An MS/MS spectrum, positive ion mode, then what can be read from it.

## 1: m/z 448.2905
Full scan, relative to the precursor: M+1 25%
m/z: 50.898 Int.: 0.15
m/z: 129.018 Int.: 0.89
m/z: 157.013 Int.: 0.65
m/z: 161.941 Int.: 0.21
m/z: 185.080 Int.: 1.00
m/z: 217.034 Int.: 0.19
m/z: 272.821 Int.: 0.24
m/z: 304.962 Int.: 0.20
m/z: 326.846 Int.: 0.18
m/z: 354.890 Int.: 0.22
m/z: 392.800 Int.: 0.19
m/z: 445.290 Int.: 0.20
Tentative composition C22H42NO8+. Estimated probability 0.56. tR 33.5 min.
Peaks: 129.018 C5H5O4+; 157.013 C6H5O5+; 185.080 C9H13O4+; 217.034 C8H9O7+

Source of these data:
Species: Homo sapiens
Mass spectrometer: Thermo Q Exactive Orbitrap
Material: lung cancer cells
Time: 24 hours
Strain: A549
Genotype: wild type
Method: reversed phase C30, positive mode
This injection: treatment: 10pc FBS and [U-13C6] glucose
Dataset: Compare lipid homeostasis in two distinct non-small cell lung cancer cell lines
